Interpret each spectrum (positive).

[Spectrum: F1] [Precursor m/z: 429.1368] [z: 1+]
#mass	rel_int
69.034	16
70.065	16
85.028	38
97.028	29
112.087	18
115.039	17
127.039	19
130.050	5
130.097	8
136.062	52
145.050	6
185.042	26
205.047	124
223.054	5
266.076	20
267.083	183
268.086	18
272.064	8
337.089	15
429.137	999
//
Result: Tentatively COc1cc(C(O)C(O)CO)cc(OC)c1OC1OC(CO)C(O)C(O)C1O or a related isomer (C17H26O11, [M+Na]+). (p = 0.64). RT 21 s.
Peak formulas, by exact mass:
  429.137 = C17H26NaO11+ precursor
  337.089 = C14H18NaO8+
  267.083 = C11H16NaO6+
  266.076 = C11H15NaO6+•
  205.047 = C9H10NaO4+
  185.042 = C6H10NaO5+
  127.039 = C6H7O3+
  115.039 = C5H7O3+
  97.028 = C5H5O2+
  85.028 = C4H5O2+
  69.034 = C4H5O+
Candidates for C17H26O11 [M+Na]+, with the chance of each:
  COc1cc(C(O)C(O)CO)cc(OC)c1OC1OC(CO)C(O)C(O)C1O, p=64%
  COc1cc(C(O)C(O)COC2OC(CO)C(O)C(O)C2O)cc(OC)c1O, p=3%
  none of these, p=33%

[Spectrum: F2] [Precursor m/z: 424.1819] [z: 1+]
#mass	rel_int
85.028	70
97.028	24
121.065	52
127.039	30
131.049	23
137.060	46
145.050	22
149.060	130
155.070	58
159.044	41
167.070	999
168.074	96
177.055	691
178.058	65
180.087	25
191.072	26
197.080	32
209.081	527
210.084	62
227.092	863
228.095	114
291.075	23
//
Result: Tentatively COc1cc(C(O)C(CO)OC2OC(CO)C(O)C(O)C2O)cc(OC)c1O or a related isomer (C17H26O11, [M+NH4]+). (p = 0.51). RT 21 s.
Peak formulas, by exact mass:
  227.092 = C11H15O5+
  209.081 = C11H13O4+
  177.055 = C10H9O3+
  167.070 = C9H11O3+
  159.044 = C10H7O2+
  155.070 = C8H11O3+
  149.060 = C9H9O2+
  137.060 = C8H9O2+
  121.065 = C8H9O+
  85.028 = C4H5O2+
Candidates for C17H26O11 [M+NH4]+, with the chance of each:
  COc1cc(C(O)C(O)CO)cc(OC)c1OC1OC(CO)C(O)C(O)C1O, p=15%
  COc1cc(C(O)C(CO)OC2OC(CO)C(O)C(O)C2O)cc(OC)c1O, p=13%
  COc1cc(C(OC2OC(CO)C(O)C(O)C2O)C(O)CO)cc(OC)c1O, p=12%
  COc1cc(C(O)C(O)COC2OC(CO)C(O)C(O)C2O)cc(OC)c1O, p=3%
  none of these, p=57%

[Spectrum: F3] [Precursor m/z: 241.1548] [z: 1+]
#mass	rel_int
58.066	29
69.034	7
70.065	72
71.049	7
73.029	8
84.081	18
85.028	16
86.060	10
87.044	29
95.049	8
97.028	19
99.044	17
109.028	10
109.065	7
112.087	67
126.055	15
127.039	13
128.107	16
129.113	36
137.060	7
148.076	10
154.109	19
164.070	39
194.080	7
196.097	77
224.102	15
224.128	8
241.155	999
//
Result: C12H21N2O3+; most likely C12H20N2O3 as [M+H]+. No structure assigned. (p = 0.72). RT 21 s.
Peak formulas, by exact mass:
  241.155 = C12H21N2O3+ precursor
  224.128 = C12H18NO3+
  196.097 = C10H14NO3+
  164.070 = C9H10NO2+
  148.076 = C9H10NO+
  137.060 = C8H9O2+
  128.107 = C7H14NO+
  127.039 = C6H7O3+
  126.055 = C6H8NO2+
  109.065 = C7H9O+
  109.028 = C6H5O2+
  99.044 = C5H7O2+
  97.028 = C5H5O2+
  95.049 = C6H7O+
  87.044 = C4H7O2+
  86.060 = C4H8NO+
  85.028 = C4H5O2+
  84.081 = C5H10N+
  73.029 = C3H5O2+
  71.049 = C4H7O+
  70.065 = C4H8N+
  69.034 = C4H5O+
  58.066 = C3H8N+

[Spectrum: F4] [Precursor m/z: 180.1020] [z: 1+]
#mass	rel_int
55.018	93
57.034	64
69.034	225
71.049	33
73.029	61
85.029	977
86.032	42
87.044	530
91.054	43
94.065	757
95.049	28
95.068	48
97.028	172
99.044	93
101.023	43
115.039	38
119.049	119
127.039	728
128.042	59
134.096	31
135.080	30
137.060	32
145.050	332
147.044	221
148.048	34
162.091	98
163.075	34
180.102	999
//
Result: Low-mass fragments fit 94.065 C6H8N+, 87.044 C4H7O2+, 85.029 C4H5O2+, 73.029 C3H5O2+, 57.034 C3H5O+, 55.018 C3H3O+. RT 22 s.

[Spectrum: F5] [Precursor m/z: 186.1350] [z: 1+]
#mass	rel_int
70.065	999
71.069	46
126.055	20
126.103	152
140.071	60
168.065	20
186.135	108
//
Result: No annotation. RT 22 s.

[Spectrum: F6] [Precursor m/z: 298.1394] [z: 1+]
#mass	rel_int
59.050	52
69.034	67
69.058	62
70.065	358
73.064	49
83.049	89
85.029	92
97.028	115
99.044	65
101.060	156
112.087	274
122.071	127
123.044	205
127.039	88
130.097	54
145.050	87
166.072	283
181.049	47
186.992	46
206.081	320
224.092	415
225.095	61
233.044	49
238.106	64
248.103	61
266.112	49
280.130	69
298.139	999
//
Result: Ion formula probably C13H20N3O5+. (p = 0.78). RT 23 s.
Peak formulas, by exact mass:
  298.139 = C13H20N3O5+ precursor
  280.130 = C13H18N3O4+
  266.112 = C12H16N3O4+
  248.103 = C12H14N3O3+
  238.106 = C12H16NO4+
  224.092 = C11H14NO4+
  206.081 = C11H12NO3+
  181.049 = C9H9O4+
  166.072 = C5H12NO5+
  145.050 = C6H9O4+
  130.097 = C5H12N3O+
  127.039 = C6H7O3+
  123.044 = C7H7O2+
  122.071 = C6H8N3+
  112.087 = C5H10N3+
  101.060 = C5H9O2+
  99.044 = C5H7O2+
  97.028 = C5H5O2+
  85.029 = C4H5O2+
  83.049 = C5H7O+
  70.065 = C4H8N+
  69.034 = C4H5O+
  59.050 = C3H7O+

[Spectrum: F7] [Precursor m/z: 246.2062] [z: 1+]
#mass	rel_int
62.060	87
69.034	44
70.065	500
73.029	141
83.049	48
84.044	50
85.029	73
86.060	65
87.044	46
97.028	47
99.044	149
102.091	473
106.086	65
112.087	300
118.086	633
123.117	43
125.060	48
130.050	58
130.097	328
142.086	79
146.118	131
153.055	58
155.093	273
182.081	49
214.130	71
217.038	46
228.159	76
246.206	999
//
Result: Ion formula probably C13H28NO3+. (p = 0.79). RT 23 s.
Peak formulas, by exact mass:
  246.206 = C13H28NO3+ precursor
  146.118 = C7H16NO2+
  125.060 = C7H9O2+
  123.117 = C9H15+
  118.086 = C5H12NO2+
  106.086 = C4H12NO2+
  102.091 = C5H12NO+
  99.044 = C5H7O2+
  97.028 = C5H5O2+
  87.044 = C4H7O2+
  86.060 = C4H8NO+
  85.029 = C4H5O2+
  84.044 = C4H6NO+
  83.049 = C5H7O+
  73.029 = C3H5O2+
  70.065 = C4H8N+
  69.034 = C4H5O+
  62.060 = C2H8NO+

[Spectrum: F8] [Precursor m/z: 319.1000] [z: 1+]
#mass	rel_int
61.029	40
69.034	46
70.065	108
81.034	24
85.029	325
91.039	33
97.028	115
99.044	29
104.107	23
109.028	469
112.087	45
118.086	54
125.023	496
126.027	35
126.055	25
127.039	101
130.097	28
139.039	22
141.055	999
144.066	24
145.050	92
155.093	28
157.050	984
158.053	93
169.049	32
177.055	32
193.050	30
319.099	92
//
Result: Low-mass fragments fit 118.086 C5H12NO2+, 85.029 C4H5O2+, 70.065 C4H8N+. RT 24 s.

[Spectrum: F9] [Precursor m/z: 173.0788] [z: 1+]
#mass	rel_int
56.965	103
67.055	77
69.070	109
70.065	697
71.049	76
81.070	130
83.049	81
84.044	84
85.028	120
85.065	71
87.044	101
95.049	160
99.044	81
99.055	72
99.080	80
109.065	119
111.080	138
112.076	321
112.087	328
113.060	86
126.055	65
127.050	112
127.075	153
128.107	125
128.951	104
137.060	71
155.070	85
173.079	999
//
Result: Low-mass fragments fit 99.055 C4H7N2O+, 70.065 C4H8N+. RT 25 s.

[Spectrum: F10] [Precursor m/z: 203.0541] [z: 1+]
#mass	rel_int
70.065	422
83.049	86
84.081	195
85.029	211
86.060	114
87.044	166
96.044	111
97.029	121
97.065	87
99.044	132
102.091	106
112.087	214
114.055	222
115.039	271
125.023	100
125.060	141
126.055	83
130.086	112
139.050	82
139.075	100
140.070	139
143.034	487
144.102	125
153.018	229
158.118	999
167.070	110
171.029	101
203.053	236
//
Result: Mass differences fit CH4O to 171.029, C2H4O2 to 143.034. Low-mass fragments fit 139.050 C6H7N2O2+, 115.039 C5H7O3+, 87.044 C4H7O2+, 85.029 C4H5O2+. RT 26 s.

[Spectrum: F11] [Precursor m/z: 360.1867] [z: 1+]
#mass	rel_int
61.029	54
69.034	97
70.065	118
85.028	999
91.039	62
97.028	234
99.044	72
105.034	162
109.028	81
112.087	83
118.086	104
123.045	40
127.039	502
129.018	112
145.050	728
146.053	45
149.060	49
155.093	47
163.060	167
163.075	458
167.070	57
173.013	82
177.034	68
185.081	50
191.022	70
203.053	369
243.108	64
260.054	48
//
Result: Ion formula probably C13H30NO10+. A better scan would help confirm this. (p = 0.77). RT 26 s.
Peak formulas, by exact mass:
  243.108 = C8H19O8+
  185.081 = C9H13O4+
  167.070 = C9H11O3+
  163.075 = C10H11O2+
  163.060 = C6H11O5+
  149.060 = C9H9O2+
  145.050 = C6H9O4+
  129.018 = C5H5O4+
  127.039 = C6H7O3+
  109.028 = C6H5O2+
  105.034 = C7H5O+
  99.044 = C5H7O2+
  97.028 = C5H5O2+
  91.039 = C3H7O3+
  85.028 = C4H5O2+
  69.034 = C4H5O+
  61.029 = C2H5O2+

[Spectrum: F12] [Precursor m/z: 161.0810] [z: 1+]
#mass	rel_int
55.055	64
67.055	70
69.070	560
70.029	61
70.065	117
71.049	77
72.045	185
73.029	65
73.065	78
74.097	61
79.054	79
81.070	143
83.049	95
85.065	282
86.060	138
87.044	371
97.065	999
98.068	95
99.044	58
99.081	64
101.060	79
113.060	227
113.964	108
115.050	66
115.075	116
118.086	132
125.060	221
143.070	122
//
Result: Mass differences fit H2O to 143.070, 2 H2O to 125.060, CH2O2 to 115.075, CH2O2 + H2O to 97.065. Low-mass fragments fit 87.044 C4H7O2+, 86.060 C4H8NO+, 81.070 C6H9+, 73.029 C3H5O2+, 70.065 C4H8N+, 69.070 C5H9+, 67.055 C5H7+, 55.055 C4H7+. RT 26 s.

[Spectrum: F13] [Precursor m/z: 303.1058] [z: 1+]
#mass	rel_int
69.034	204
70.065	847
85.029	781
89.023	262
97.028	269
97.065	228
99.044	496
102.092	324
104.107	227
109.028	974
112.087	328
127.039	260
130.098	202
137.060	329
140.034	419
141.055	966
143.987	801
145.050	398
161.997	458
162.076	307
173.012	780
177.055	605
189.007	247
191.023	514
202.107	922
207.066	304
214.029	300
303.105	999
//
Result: Mass differences fit C6H10O5 to 141.055. Low-mass fragments fit 140.034 C6H6NO3+, 89.023 C3H5O3+, 85.029 C4H5O2+, 70.065 C4H8N+. RT 26 s.

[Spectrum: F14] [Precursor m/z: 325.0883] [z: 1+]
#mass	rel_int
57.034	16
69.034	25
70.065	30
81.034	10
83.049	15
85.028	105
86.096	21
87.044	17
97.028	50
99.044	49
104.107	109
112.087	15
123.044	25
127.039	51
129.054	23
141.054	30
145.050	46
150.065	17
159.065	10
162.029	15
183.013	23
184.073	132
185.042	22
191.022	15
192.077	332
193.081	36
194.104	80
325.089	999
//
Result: Low-mass fragments fit 104.107 C5H14NO+, 86.096 C5H12N+, 85.028 C4H5O2+, 70.065 C4H8N+. RT 26 s.

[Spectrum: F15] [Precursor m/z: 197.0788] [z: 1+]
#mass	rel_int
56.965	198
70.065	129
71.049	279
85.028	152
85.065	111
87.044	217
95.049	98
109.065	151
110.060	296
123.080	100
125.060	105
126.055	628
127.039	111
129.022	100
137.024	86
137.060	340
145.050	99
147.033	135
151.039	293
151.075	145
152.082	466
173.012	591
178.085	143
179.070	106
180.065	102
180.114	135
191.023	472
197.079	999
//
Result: Low-mass fragments fit 87.044 C4H7O2+, 85.028 C4H5O2+. RT 27 s.

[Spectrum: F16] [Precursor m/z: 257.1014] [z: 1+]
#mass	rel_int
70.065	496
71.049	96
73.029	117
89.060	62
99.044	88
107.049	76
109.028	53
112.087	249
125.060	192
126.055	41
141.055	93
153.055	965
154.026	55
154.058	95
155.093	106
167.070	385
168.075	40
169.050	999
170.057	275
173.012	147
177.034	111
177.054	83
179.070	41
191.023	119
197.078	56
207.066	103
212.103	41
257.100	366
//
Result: Mass differences fit C5H8O4 to 125.060. Low-mass fragments fit 89.060 C4H9O2+, 73.029 C3H5O2+, 70.065 C4H8N+. RT 27 s.

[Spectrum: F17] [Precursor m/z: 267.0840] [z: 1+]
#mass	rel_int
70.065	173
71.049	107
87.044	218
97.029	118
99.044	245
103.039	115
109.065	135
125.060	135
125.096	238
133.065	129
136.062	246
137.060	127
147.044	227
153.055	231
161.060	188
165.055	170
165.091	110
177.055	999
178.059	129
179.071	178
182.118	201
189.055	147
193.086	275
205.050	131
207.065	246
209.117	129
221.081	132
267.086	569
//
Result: Low-mass fragments fit 103.039 C4H7O3+, 87.044 C4H7O2+, 70.065 C4H8N+. RT 27 s.

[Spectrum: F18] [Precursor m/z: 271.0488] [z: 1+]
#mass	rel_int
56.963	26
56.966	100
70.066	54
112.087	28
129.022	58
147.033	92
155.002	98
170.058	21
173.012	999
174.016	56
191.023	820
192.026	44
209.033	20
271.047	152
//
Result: Reads as metal adduct ion. (p = 0.67). RT 27 s.

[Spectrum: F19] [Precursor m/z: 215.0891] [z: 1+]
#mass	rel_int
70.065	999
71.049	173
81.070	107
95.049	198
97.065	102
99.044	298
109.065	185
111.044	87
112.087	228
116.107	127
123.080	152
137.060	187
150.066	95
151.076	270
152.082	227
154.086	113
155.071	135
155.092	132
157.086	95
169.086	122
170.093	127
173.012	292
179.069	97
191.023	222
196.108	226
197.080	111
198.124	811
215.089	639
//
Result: Low-mass fragments fit 70.065 C4H8N+. RT 28 s.

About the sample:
Species: Homo sapiens
MS platform: Q Exactive
Study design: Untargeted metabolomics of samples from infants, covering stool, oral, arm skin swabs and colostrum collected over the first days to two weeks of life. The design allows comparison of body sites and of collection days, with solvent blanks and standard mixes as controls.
This injection: extract: ethanol-water (9:1); material: oral cavity swab; time: day 2; method: C18 reverse phase, positive ESI, Q Exactive
Tags: SEED, untargeted metabolomics, fecal
